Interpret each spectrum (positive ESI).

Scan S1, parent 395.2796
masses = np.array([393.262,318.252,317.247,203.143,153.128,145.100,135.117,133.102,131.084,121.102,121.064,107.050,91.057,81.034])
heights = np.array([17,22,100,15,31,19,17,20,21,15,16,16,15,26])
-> Ion C23H39O5+, likely [M+H]+ of C23H38O5; structure open. (p = 0.73). Eluted at 375 s.
Fragment ions: m/z 317.247 C21H33O2+ (C2H6O3 lost); m/z 203.143 C14H19O+ (C9H20O4 lost); m/z 153.128 C10H17O+; m/z 135.117 C10H15+; m/z 133.102 C10H13+; m/z 121.102 C9H13+; m/z 121.064 C8H9O+; m/z 107.050 C7H7O+; m/z 81.034 C5H5O+

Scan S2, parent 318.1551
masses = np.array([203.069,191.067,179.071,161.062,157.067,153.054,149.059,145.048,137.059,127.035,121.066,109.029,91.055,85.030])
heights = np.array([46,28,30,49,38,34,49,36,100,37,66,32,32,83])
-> Ion C14H24NO7+, likely [M+NH4]+ of C14H20O7; structure open. Eluted at 42 s.

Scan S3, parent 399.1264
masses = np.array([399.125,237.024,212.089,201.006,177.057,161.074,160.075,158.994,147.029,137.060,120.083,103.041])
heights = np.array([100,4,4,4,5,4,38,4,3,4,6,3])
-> By mass alone: 160.075 C10H10NO+, 147.029 C5H7O5+. No formula scored well. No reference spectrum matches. Eluted at 29 s.

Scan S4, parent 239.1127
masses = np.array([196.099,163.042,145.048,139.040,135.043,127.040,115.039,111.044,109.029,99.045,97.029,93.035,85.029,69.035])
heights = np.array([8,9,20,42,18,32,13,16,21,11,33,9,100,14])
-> Ion C9H19O7+, likely [M+H]+ of C9H18O7; structure open. (p = 0.82). Eluted at 20 s.
Fragment ions: m/z 139.040 C7H7O3+ (C2H12O4 lost); m/z 127.040 C6H7O3+ (C3H12O4 lost); m/z 115.039 C5H7O3+ (C4H12O4 lost); m/z 111.044 C6H7O2+ (C3H12O5 lost); m/z 109.029 C6H5O2+ (C3H14O5 lost); m/z 99.045 C5H7O2+ (C4H12O5 lost); m/z 97.029 C5H5O2+ (C4H14O5 lost); m/z 93.035 C6H5O+ (C3H14O6 lost); m/z 85.029 C4H5O2+ (C5H14O5 lost)
Possible structures for C9H18O7 [M+H]+ (probability): 2-Hydroxypropyl beta-D-glucopyranoside, CC(O)COC1OC(CO)C(O)C(O)C1O: 7%; 2-(hydroxymethyl)-6-(2-methoxyethoxy)oxane-3,4,5-triol, COCCOC1OC(CO)C(O)C(O)C1O: 3%; none of these: 90%

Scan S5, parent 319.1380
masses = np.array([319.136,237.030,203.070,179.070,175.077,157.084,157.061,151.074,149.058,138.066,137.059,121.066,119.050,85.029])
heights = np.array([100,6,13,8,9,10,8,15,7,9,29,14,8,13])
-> By mass alone: 157.061 C6H9N2O3+, 138.066 C6H8N3O+. No formula scored well. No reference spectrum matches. Eluted at 43 s.

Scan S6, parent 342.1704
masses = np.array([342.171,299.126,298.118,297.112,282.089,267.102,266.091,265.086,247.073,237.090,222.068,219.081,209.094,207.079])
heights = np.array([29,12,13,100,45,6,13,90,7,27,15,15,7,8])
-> Ion formula C20H24NO4+; adduct and structure open. Likely class: Aporphines. (p = 1.00). Eluted at 202 s.
Fragment ions: m/z 342.171 C20H24NO4+ precursor; m/z 297.112 C18H17O4+ (C2H7N lost); m/z 282.089 C17H14O4+•; m/z 267.102 C17H15O3+ (C3H9NO lost); m/z 265.086 C17H13O3+ (C3H11NO lost); m/z 222.068 C15H10O2+•
Possible structures for C20H23NO4 [M+H]+ (probability): Magnoflorine, COc1cc2c3c(c1[O-])-c1c(ccc(OC)c1O)CC3[N+](C)(C)CC2: 30%; none of these: 70%

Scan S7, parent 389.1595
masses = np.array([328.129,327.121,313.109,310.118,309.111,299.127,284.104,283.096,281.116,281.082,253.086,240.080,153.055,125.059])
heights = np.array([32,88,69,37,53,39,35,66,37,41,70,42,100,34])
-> Ion formula probably C21H25O7+. Eluted at 275 s.

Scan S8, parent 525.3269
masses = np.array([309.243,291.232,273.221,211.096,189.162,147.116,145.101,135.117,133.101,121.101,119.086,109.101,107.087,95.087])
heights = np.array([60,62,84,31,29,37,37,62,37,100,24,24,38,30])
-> By mass alone: 145.101 C11H13+, 121.101 C9H13+, 119.086 C9H11+, 109.101 C8H13+. No formula scored well. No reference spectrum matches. Eluted at 240 s.

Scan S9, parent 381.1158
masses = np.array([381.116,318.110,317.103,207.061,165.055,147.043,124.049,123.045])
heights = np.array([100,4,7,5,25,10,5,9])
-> Ion formula probably C16H22NaO9+. (p = 0.82). Eluted at 151 s.
Fragment ions: m/z 381.116 C16H22NaO9+ precursor; m/z 165.055 C9H9O3+; m/z 147.043 C7H8NaO2+; m/z 123.045 C7H7O2+

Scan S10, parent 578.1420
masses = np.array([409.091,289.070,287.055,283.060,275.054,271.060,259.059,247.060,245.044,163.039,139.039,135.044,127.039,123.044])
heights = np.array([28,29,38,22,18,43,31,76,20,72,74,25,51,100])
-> By mass alone: 139.039 C7H7O3+, 127.039 C6H7O3+, 123.044 C7H7O2+. No formula scored well. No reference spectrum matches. Eluted at 194 s.

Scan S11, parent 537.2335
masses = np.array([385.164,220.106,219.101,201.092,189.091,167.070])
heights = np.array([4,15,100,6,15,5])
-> Ion C27H37O11+, likely [M+H]+ of C27H36O11; structure open. Likely class: Lignan glycosides. (p = 0.80). Eluted at 233 s.
Fragment ions: m/z 219.101 C13H15O3+; m/z 201.092 C13H13O2+; m/z 189.091 C12H13O2+; m/z 167.070 C9H11O3+
Possible structures for C27H36O11 [M+H]+ (probability): COc1cc2c(cc1O)C(c1cc(OC)c(O)c(OC)c1)C(COC1OC(C)C(O)C(O)C1O)C(CO)C2: 38%; COc1cc2c(cc1O)C(c1ccc(OC)c(OC)c1)C(COC1OC(CO)C(O)C(O)C1O)C(CO)C2 (in silico): 6%; none of these: 56%

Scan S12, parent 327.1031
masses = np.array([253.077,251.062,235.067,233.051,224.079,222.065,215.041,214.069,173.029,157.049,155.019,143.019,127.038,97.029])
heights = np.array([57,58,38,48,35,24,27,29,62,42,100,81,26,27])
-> By mass alone: 97.029 C5H5O2+. No formula scored well. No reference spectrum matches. Eluted at 14 s.

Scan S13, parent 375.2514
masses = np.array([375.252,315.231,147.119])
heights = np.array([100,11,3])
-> Ion formula probably C21H36NaO4+. This scan alone may not settle the call. (p = 0.80). Eluted at 408 s.
Fragment ions: m/z 375.252 C21H36NaO4+ precursor; m/z 315.231 C19H32NaO2+ (C2H4O2 lost)

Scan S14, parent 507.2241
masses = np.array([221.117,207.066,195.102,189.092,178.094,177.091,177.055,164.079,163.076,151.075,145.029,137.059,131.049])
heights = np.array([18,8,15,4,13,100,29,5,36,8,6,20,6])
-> Ion formula probably C26H35O10+. (p = 0.79). Eluted at 261 s.
Fragment ions: m/z 221.117 C13H17O3+; m/z 207.066 C11H11O4+; m/z 195.102 C11H15O3+; m/z 189.092 C12H13O2+; m/z 177.091 C11H13O2+; m/z 177.055 C10H9O3+; m/z 163.076 C10H11O2+; m/z 151.075 C9H11O2+; m/z 145.029 C9H5O2+; m/z 137.059 C8H9O2+; m/z 131.049 C9H7O+

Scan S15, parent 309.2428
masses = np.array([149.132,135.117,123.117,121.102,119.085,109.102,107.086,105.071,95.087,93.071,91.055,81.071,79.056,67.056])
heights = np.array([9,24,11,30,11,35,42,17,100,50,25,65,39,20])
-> Ion formula C19H33O3+; adduct and structure open. This scan alone may not settle the call. (p = 0.98). Eluted at 418 s.
Fragment ions: m/z 149.132 C11H17+ (C8H16O3 lost); m/z 135.117 C10H15+ (C9H18O3 lost); m/z 123.117 C9H15+ (C10H18O3 lost); m/z 121.102 C9H13+ (C10H20O3 lost); m/z 119.085 C9H11+ (C10H22O3 lost); m/z 109.102 C8H13+; m/z 107.086 C8H11+; m/z 105.071 C8H9+; m/z 95.087 C7H11+; m/z 93.071 C7H9+; m/z 91.055 C7H7+

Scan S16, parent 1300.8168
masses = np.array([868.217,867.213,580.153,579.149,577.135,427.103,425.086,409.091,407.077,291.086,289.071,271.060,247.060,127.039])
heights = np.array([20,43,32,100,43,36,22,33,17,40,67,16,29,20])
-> By mass alone: 127.039 C6H7O3+. No formula scored well. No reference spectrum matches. Eluted at 206 s.

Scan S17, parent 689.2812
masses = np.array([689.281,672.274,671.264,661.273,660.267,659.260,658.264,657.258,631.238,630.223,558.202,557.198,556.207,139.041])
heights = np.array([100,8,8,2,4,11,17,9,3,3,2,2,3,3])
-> No formula scored well. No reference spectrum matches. Eluted at 372 s.

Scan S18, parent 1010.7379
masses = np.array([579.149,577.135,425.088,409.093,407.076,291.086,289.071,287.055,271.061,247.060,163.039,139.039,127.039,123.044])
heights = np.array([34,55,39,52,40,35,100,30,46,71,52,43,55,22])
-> By mass alone: 139.039 C7H7O3+, 127.039 C6H7O3+, 123.044 C7H7O2+. No formula scored well. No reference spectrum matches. Eluted at 222 s.

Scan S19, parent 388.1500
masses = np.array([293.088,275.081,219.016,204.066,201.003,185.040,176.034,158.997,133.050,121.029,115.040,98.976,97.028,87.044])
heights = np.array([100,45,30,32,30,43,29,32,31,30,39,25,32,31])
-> By mass alone: 133.050 C5H9O4+, 97.028 C5H5O2+, 87.044 C4H7O2+. No formula scored well. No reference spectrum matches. Eluted at 96 s.

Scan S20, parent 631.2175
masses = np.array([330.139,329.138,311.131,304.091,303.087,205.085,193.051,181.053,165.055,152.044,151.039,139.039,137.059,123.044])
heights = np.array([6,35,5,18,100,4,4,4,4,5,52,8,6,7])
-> Ion formula probably C35H35O11+. (p = 0.74). Eluted at 298 s.
Fragment ions: m/z 329.138 C19H21O5+; m/z 303.087 C16H15O6+; m/z 151.039 C8H7O3+; m/z 139.039 C7H7O3+; m/z 137.059 C8H9O2+; m/z 123.044 C7H7O2+

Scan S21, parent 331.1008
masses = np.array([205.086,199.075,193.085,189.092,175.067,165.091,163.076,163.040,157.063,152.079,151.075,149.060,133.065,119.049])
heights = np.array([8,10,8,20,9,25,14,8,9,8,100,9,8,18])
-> By mass alone: 119.049 C8H7O+. Ranked ion formulas (unconfirmed): C18H19O4S+, score 0.09. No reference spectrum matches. Eluted at 66 s.

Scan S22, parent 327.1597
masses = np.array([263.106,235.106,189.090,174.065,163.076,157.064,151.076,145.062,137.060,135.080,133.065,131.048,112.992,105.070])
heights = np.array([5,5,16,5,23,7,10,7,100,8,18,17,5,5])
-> Ion formula probably C20H23O4+. May be an in-source fragment. (p = 0.62). Eluted at 233 s.
Fragment ions: m/z 163.076 C10H11O2+ (C10H12O2 lost); m/z 157.064 C11H9O+ (C9H14O3 lost); m/z 151.076 C9H11O2+ (C11H12O2 lost); m/z 137.060 C8H9O2+ (C12H14O2 lost); m/z 135.080 C9H11O+ (C11H12O3 lost); m/z 133.065 C9H9O+ (C11H14O3 lost); m/z 131.048 C9H7O+ (C11H16O3 lost); m/z 105.070 C8H9+

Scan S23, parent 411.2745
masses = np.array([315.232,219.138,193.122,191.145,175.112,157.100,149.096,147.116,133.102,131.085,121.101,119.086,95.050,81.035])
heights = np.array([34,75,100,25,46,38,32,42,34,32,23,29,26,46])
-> Ion formula probably C23H39O6+. (p = 0.90). Eluted at 417 s.
Fragment ions: m/z 315.232 C21H31O2+ (C2H8O4 lost); m/z 219.138 C14H19O2+ (C9H20O4 lost); m/z 193.122 C12H17O2+; m/z 175.112 C12H15O+; m/z 149.096 C10H13O+; m/z 133.102 C10H13+; m/z 131.085 C10H11+; m/z 121.101 C9H13+; m/z 119.086 C9H11+; m/z 95.050 C6H7O+

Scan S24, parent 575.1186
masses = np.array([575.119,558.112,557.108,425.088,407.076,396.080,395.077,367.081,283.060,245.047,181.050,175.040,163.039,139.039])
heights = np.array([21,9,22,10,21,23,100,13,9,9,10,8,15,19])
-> Ion C30H23O12+, likely [M+H]+ of C30H22O12; structure open. (p = 0.87). Eluted at 31 s.
Fragment ions: m/z 575.119 C30H23O12+ precursor; m/z 557.108 C30H21O11+ (H2O lost); m/z 425.088 C22H17O9+ (C8H6O3 lost); m/z 407.076 C22H15O8+ (C8H8O4 lost); m/z 395.077 C21H15O8+ (C9H8O4 lost); m/z 367.081 C20H15O7+; m/z 283.060 C16H11O5+; m/z 181.050 C9H9O4+; m/z 175.040 C10H7O3+; m/z 163.039 C9H7O3+; m/z 139.039 C7H7O3+

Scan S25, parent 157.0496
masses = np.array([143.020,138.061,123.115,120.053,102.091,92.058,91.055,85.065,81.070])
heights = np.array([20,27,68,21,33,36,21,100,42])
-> Ion formula probably C7H9O4+. Some main peaks are unassigned, so the spectrum may be mixed. Eluted at 20 s.

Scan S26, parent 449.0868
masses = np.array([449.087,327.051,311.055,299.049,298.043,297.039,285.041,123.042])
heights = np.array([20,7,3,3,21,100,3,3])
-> [M+H]+ of C24H16O9, probably Mururin A, O=c1cc2oc3cc4c(c5oc(O)cc(c2cc1O)c35)CC(O)C(c1ccc(O)c(O)c1)O4. Likely class: Flavonoids. (p = 0.78). Eluted at 280 s.
Fragment ions: m/z 449.087 C24H17O9+ precursor; m/z 327.051 C17H11O7+ (C7H6O2 lost); m/z 297.039 C16H9O6+ (C8H8O3 lost)
Possible structures for C24H16O9 [M+H]+ (probability): Mururin A, O=c1cc2oc3cc4c(c5oc(O)cc(c2cc1O)c35)CC(O)C(c1ccc(O)c(O)c1)O4: 78%; none of these: 22%

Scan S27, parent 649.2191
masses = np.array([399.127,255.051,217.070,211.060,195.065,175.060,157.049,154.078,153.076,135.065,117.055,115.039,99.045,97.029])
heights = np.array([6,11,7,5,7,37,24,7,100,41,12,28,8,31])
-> Ion C24H41O20+, likely [M+H]+ of C24H40O20; structure open. Likely class: Organooxygen compounds. (p = 0.84). Eluted at 23 s.
Fragment ions: m/z 255.051 C11H11O7+; m/z 217.070 C9H13O6+; m/z 211.060 C10H11O5+; m/z 195.065 C10H11O4+; m/z 175.060 C7H11O5+; m/z 157.049 C7H9O4+; m/z 153.076 C5H13O5+; m/z 135.065 C5H11O4+; m/z 117.055 C5H9O3+; m/z 115.039 C5H7O3+; m/z 99.045 C5H7O2+; m/z 97.029 C5H5O2+

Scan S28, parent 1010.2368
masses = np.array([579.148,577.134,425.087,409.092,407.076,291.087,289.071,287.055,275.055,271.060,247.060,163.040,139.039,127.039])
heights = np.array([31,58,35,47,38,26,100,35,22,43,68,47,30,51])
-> By mass alone: 139.039 C7H7O3+, 127.039 C6H7O3+. No formula scored well. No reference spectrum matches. Eluted at 221 s.

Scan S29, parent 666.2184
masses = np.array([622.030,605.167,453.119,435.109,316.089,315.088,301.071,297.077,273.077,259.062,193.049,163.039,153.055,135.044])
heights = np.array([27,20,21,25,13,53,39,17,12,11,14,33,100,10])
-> Ion formula probably C34H36NO13+. Another ion of the same compound would help confirm this. (p = 0.66). Eluted at 173 s.
Fragment ions: m/z 605.167 C32H29O12+ (C2H7NO lost); m/z 453.119 C24H21O9+; m/z 435.109 C24H19O8+; m/z 315.088 C17H15O6+; m/z 301.071 C16H13O6+; m/z 297.077 C17H13O5+; m/z 273.077 C15H13O5+; m/z 193.049 C10H9O4+; m/z 163.039 C9H7O3+; m/z 153.055 C8H9O3+; m/z 135.044 C8H7O2+

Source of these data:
Source given for the study: food metagenome
Acquired on: maXis
Material: organic avocado from mexico, peel of avocado, from whole foods la jolla
Method: dilution 1x
Project: GFOP - subsets - Qemistree
Keywords: food, global foodomics
Repository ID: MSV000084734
